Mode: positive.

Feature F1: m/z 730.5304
strong (>30%): 115.076 [C6H11O2+] 117.091 [C6H13O2+]
medium (5-30%): 97.065 [C6H9O+] 175.133 [C9H19O3+] 233.174 [C12H25O4+]
weak (<5%): 87.045 101.060 101.096 [C6H13O+] 122.983 127.118 162.047 171.102 [C9H15O3+] 320.228 504.014 573.522
Result: Ion C36H76NO13+, likely [M+NH4]+ of C36H72O13; structure open. Confidence 0.76. Elutes at 10.0 min.
Ranked candidates for C36H72O13 [M+NH4]+: CC(O)COC(C)COC(C)COC(C)COC(C)COC(C)COC(C)COC(C)COC(C)COC(C)COC(C)COCC1CO1 (in silico) 11% | something else 89%

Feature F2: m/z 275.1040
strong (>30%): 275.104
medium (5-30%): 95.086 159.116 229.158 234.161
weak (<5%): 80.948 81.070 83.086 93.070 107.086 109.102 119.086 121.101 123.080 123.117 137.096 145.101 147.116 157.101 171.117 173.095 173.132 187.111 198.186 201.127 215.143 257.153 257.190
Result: Composition C17H16NaO2+; not identified further. This ion alone may not settle the call. Elutes at 9.8 min.

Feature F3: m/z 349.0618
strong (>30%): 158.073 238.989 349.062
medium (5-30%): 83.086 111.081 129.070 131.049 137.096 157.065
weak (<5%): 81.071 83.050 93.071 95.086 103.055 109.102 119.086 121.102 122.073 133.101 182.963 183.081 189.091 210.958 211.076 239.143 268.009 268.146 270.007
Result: Tentative formulas, best first: C13H18ClN2O5S+ 0.18. Low-mass fragments fit 157.065 C11H9O+, 137.096 C9H13O+, 129.070 C10H9+, 111.081 C7H11O+, 83.086 C6H11+. Elutes at 9.9 min.

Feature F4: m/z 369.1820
strong (>30%): 83.050 [C5H7O+] 313.120
medium (5-30%): 175.015 [C6H8O4P+] 227.046 257.057 [C11H14O5P+]
weak (<5%): 79.055 81.070 91.055 109.101 129.070 147.080 147.117 324.326
Result: Tentative composition C19H30O5P+. Confidence 0.67. Elutes at 10.1 min.
Ranked candidates for C19H29O5P [M+H]+: CC(C)(C)c1ccc(OP2(=O)OCC3(COC3)CO2)c(C(C)(C)C)c1 (in silico) 14% | something else 86%

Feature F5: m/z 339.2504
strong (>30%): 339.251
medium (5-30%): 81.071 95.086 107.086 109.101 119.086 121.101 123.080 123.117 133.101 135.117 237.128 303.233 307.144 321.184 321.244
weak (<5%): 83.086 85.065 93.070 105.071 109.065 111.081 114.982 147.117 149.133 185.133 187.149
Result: Low-mass fragments fit 135.117 C10H15+, 133.101 C10H13+, 123.117 C9H15+, 123.080 C8H11O+, 121.101 C9H13+, 119.086 C9H11+, 111.081 C7H11O+, 109.101 C8H13+, 109.065 C7H9O+, 107.086 C8H11+, 95.086 C7H11+, 93.070 C7H9+, 85.065 C5H9O+. Elutes at 10.0 min.

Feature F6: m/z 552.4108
strong (>30%): 89.060 [C4H9O2+] 107.086 [C8H11+] 133.086 [C6H13O3+] 135.117 [C10H15+] 283.175 [C12H27O7+]
medium (5-30%): 83.086 [C6H11+] 93.070 [C7H9+] 95.086 [C7H11+] 109.102 [C8H13+] 119.086 [C9H11+] 121.101 [C9H13+] 149.133 [C11H17+] 151.096 [C6H15O4+] 153.127 [C10H17O+] 177.113 [C8H17O4+] 191.179 [C14H23+] 195.123 [C8H19O5+] 209.190 [C14H25O+] 239.149 [C10H23O6+] 313.215 327.202 [C14H31O8+]
weak (<5%): 81.070 [C6H9+] 87.045 91.055 [C7H7+] 96.934 97.102 117.091 [C6H13O2+] 123.117 [C9H15+]
Result: Tentative composition C28H58NO9+. Confidence 0.64. Elutes at 9.7 min.

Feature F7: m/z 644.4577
strong (>30%): 87.045 [C4H7O2+] 117.091 [C6H13O2+]
medium (5-30%): 115.075 [C6H11O2+] 145.086 [C7H13O3+] 175.133 [C9H19O3+] 233.176 [C12H25O4+]
weak (<5%): 99.081 99.996 203.128 359.173
Result: Ion C31H66NO12+, likely [M+NH4]+ of C31H62O12; structure open. Confidence 0.89. Elutes at 9.9 min.

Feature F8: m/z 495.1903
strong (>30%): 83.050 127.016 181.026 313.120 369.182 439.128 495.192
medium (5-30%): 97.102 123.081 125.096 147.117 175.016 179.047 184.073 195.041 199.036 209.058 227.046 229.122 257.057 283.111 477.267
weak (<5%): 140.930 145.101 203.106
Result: Losses from the precursor: C4H8 to 439.128. Low-mass fragments fit 147.117 C11H15+, 125.096 C8H13O+, 123.081 C8H11O+, 97.102 C7H13+. Elutes at 9.8 min.

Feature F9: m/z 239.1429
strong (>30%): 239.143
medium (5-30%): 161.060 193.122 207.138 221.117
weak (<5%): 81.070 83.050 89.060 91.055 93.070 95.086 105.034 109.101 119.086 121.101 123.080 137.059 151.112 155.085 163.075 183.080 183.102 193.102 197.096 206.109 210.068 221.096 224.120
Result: Tentative composition C17H19O+. This spectrum alone may not be enough to confirm it. Elutes at 9.9 min.

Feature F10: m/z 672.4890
strong (>30%): 115.076 [C6H11O2+]
medium (5-30%): 97.065 [C6H9O+] 117.091 [C6H13O2+] 175.133 [C9H19O3+]
weak (<5%): 75.045 87.045 87.081 128.065 148.066 156.970 173.118 229.805 260.287 554.915
Result: Ion C33H70NO12+, likely [M+NH4]+ of C33H66O12; structure open. Confidence 0.84. Elutes at 9.7 min.
Ranked candidates for C33H66O12 [M+NH4]+: CC(O)COC(C)COC(C)COC(C)COC(C)COC(C)COC(C)COC(C)COC(C)COC(C)COCC1CO1 (in silico) 13% | something else 87%

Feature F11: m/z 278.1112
strong (>30%): 83.086 [C6H11+] 97.102 [C7H13+] 163.148 181.159 198.185 [C12H24NO+] 278.111 [C12H25BrNO+ precursor]
medium (5-30%): 81.071 [C6H9+] 86.061 [C4H8NO+] 88.076 [C4H10NO+] 93.070 [C7H9+] 95.086 [C7H11+] 97.065 [C6H9O+] 100.076 [C5H10NO+] 107.086 [C8H11+] 109.101 [C8H13+] 111.081 [C7H11O+] 114.091 [C6H12NO+] 121.101 [C9H13+] 123.117 [C9H15+] 125.096 [C8H13O+] 128.107 [C7H14NO+] 135.117 [C10H15+]
weak (<5%): 79.055 [C6H7+] 83.050 [C5H7O+] 85.065 [C5H9O+] 139.112 [C9H15O+] 142.123 [C8H16NO+] 156.175 [C10H22N+]
Result: Ion C12H25BrNO+, likely [M+H]+ of C12H24BrNO; structure open. Confidence 0.70. Elutes at 9.9 min.
Ranked candidates for C12H24BrNO [M+H]+: 12-bromododecanamide, NC(=O)CCCCCCCCCCCBr 37% | something else 63%

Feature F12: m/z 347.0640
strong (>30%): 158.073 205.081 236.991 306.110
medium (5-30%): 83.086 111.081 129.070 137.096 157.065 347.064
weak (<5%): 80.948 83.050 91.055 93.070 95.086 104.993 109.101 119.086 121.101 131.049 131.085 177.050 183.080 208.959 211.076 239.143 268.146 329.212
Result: Low-mass fragments fit 157.065 C11H9O+, 137.096 C9H13O+, 129.070 C10H9+, 111.081 C7H11O+, 83.086 C6H11+. Elutes at 9.9 min.

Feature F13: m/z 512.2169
strong (>30%): 101.060 [C5H9O2+] 125.096 [C8H13O+] 143.107 [C8H15O2+] 181.026 369.183 [C22H21N6+] 439.128 [C21H20ClN6O3+] 495.190
medium (5-30%): 81.071 [C6H9+] 83.050 [C5H7O+] 83.086 [C6H11+] 87.044 [C4H7O2+] 97.102 [C7H13+] 109.065 [C7H9O+] 123.117 [C9H15+] 124.121 127.016 [C3H8ClO3+] 133.101 [C10H13+] 140.144 [C9H18N+] 179.047 [C7H12ClO3+] 193.012 [C4H6ClN4O3+] 227.046 [C12H7N2O3+] 231.136 [C11H15N6+] 283.111 313.119 [C12H18ClN6O2+] 313.221 342.264 356.419 465.376
Result: Tentative composition C25H31ClN7O3+. Confidence 0.32. Elutes at 9.8 min.

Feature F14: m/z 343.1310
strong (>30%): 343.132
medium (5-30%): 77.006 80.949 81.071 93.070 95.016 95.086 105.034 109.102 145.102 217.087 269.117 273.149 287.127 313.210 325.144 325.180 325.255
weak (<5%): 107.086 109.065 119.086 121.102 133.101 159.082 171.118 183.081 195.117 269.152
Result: Low-mass fragments fit 145.102 C11H13+, 133.101 C10H13+, 121.102 C9H13+, 119.086 C9H11+, 109.102 C8H13+, 109.065 C7H9O+, 107.086 C8H11+, 95.086 C7H11+, 93.070 C7H9+. Elutes at 9.8 min.

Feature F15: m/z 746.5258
strong (>30%): 131.070 [C6H11O3+]
medium (5-30%): 103.076 [C5H11O2+] 117.091 [C6H13O2+]
weak (<5%): 99.081 101.096 115.076 175.133 [C9H19O3+] 184.073 189.112 [C9H17O4+] 233.173 260.878 279.124
Result: Ion C36H76NO14+, likely [M+NH4]+ of C36H72O14; structure open. Confidence 0.74. Elutes at 9.8 min.
Ranked candidates for C36H72O14 [M+NH4]+: CC(O)COC(C)COC(C)COC(C)COC(C)COC(C)COC(C)COC(C)COC(C)COC(C)COC(C)COC(C)C(=O)O (in silico) 10% | CC(O)COC(C)COC(C)COC(C)COC(C)COC(C)COC(C)COC(C)COC(C)COC(C)COC(C)COCCC(=O)O 5% | something else 85%

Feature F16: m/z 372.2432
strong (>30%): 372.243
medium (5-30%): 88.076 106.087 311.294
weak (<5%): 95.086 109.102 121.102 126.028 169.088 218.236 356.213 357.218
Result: Low-mass fragments fit 106.087 C4H12NO2+, 88.076 C4H10NO+. Elutes at 9.8 min.

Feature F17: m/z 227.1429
strong (>30%): 90.977 227.143 [C16H19O+ precursor]
medium (5-30%): 81.070 [C6H9+] 91.055 [C7H7+] 93.070 [C7H9+] 95.086 [C7H11+] 105.070 [C8H9+] 107.086 [C8H11+] 109.065 [C7H9O+] 109.101 [C8H13+] 121.101 [C9H13+] 135.117 [C10H15+] 149.096 [C10H13O+] 158.964
weak (<5%): 79.055 [C6H7+] 83.086 [C6H11+] 107.049 [C7H7O+] 117.070 [C9H9+] 123.080 [C8H11O+] 123.117 [C9H15+] 131.049 [C9H7O+] 143.085 [C11H11+] 149.132 151.148 167.085 [C13H11+] 169.101 [C13H13+] 171.081 [C12H11O+] 191.179
Result: Tentative composition C16H19O+. Confidence 0.90. Elutes at 10.0 min.

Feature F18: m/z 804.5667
strong (>30%): 131.070 [C6H11O3+]
medium (5-30%): 103.076 [C5H11O2+] 115.075 [C6H11O2+] 117.091 [C6H13O2+] 175.134 [C9H19O3+]
weak (<5%): 76.083 142.085 174.835 186.044 571.463
Result: Ion C39H82NO15+, likely [M+NH4]+ of C39H78O15; structure open. Confidence 0.76. Elutes at 10.1 min.
Ranked candidates for C39H78O15 [M+NH4]+: CC(O)COC(C)COC(C)COC(C)COC(C)COC(C)COC(C)COC(C)COC(C)COC(C)COC(C)COC(C)COC(C)C(=O)O (in silico) 7% | CC(O)COC(C)COC(C)COC(C)COC(C)COC(C)COC(C)COC(C)COC(C)COC(C)COC(C)COC(C)COCCC(=O)O 6% | something else 87%

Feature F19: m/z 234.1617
strong (>30%): 83.086 [C6H11+] 97.102 [C7H13+] 163.148 234.162 [C12H25ClNO+ precursor]
medium (5-30%): 81.071 [C6H9+] 86.061 [C4H8NO+] 93.070 [C7H9+] 95.086 [C7H11+] 97.065 [C6H9O+] 100.076 [C5H10NO+] 107.086 [C8H11+] 109.102 [C8H13+] 111.081 [C7H11O+] 114.092 [C6H12NO+] 121.101 [C9H13+] 125.096 [C8H13O+] 128.107 [C7H14NO+] 135.117 181.158 198.185 [C12H24NO+]
weak (<5%): 79.055 [C6H7+] 85.065 [C5H9O+] 86.097 [C5H12N+] 88.076 [C4H10NO+] 123.117 [C9H15+] 139.112 142.123 [C8H16NO+] 156.175 [C10H22N+]
Result: Tentative composition C12H25ClNO+. Confidence 0.79. Elutes at 9.8 min.

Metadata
Source given for the study: environmental samples
Instrument: Q Exactive
Preparation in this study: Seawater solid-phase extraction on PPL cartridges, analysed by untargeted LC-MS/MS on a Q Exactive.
Extract: PPL solid-phase extraction
Material: coastal sea water DOM
Data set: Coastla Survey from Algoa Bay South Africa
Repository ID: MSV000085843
